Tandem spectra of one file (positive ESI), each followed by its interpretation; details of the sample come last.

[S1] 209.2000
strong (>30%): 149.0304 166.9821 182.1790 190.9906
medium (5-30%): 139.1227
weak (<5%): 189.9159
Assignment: The ion is C13H25N2+. A better scan would help confirm this. Much of the strong signal is not assigned to this ion. Elutes at 25.7 min.

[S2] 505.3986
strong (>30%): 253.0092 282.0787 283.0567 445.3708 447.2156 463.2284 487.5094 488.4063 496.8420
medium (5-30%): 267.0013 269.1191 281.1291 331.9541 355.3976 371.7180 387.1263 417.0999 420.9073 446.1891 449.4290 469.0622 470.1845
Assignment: Ion formula probably C30H53N2O4+. A better scan would help confirm this. Much of the strong signal is not assigned to this ion. Elutes at 25.8 min.

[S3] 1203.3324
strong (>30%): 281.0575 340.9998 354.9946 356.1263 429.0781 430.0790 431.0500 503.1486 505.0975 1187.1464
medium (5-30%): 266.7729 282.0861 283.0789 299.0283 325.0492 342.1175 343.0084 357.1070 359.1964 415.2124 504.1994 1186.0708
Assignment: Likely siloxane background ion. A better scan would help confirm this. Elutes at 25.8 min.

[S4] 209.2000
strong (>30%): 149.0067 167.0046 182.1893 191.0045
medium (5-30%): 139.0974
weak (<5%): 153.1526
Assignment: Ion formula probably C13H25N2+. A better scan would help confirm this. Much of the strong signal is not assigned to this ion. Elutes at 25.9 min.

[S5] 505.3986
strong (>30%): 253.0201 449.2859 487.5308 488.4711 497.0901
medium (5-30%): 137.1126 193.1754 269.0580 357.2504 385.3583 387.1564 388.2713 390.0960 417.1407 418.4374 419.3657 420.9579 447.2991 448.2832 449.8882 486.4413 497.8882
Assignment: Ion formula probably C30H53N2O4+. A better scan would help confirm this. Much of the strong signal is not assigned to this ion. Elutes at 26.0 min.

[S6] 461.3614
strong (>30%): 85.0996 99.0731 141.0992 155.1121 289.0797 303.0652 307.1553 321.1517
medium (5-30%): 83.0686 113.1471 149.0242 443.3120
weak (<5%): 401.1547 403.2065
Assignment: The ion is C29H49O4+. A better scan would help confirm this. Much of the strong signal is not assigned to this ion. Elutes at 26.0 min.

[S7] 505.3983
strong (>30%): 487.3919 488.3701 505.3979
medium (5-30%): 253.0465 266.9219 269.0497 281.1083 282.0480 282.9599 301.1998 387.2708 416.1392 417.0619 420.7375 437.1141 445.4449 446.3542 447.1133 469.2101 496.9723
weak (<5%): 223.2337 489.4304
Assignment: Ion formula probably C30H53N2O4+. Elutes at 26.1 min.

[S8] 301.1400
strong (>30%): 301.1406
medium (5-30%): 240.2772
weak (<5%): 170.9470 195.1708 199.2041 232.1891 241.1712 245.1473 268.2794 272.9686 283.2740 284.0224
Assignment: The ion is C16H22NaO4+. This ion alone may not settle the call. Elutes at 26.2 min.

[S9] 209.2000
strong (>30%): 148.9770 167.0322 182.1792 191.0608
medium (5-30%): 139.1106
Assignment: The ion is C13H25N2+. A better scan would help confirm this. Much of the strong signal is not assigned to this ion. Elutes at 26.2 min.

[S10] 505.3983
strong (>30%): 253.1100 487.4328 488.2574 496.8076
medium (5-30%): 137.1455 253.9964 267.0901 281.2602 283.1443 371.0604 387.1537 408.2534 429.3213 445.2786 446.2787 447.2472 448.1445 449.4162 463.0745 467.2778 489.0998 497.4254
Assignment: Ion formula probably C30H53N2O4+. A better scan would help confirm this. Elutes at 26.3 min.

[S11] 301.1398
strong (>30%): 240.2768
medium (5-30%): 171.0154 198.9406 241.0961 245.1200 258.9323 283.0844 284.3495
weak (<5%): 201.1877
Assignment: Ion formula probably C16H22NaO4+. Elutes at 26.4 min.

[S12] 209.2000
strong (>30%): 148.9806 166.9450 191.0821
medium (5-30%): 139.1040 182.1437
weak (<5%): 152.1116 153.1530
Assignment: Ion formula probably C13H25N2+. A better scan would help confirm this. Much of the strong signal is not assigned to this ion. Elutes at 26.5 min.

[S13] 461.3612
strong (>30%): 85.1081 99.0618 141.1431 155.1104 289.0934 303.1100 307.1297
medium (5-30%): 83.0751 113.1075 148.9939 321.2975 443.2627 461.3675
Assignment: Ion formula probably C29H49O4+. A better scan would help confirm this. Much of the strong signal is not assigned to this ion. Elutes at 26.5 min.

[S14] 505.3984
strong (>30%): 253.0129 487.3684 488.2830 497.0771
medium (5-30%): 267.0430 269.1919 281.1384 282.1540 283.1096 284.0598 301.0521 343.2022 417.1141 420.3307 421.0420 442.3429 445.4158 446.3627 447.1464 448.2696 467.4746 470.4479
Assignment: Ion formula probably C30H53N2O4+. A better scan would help confirm this. Elutes at 26.6 min.

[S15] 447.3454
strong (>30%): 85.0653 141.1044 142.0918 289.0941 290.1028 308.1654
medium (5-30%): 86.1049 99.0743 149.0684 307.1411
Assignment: Ion formula probably C28H47O4+. Much of the strong signal is not assigned to this ion. Elutes at 26.8 min.

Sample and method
Mass spectrometer: LTQ Velos ETD
Study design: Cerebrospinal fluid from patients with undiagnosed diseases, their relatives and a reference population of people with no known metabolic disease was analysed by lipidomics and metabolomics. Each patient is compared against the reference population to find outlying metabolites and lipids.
Run type: pooled QC
Method: LC-MS/MS lipidomics, positive mode
Title: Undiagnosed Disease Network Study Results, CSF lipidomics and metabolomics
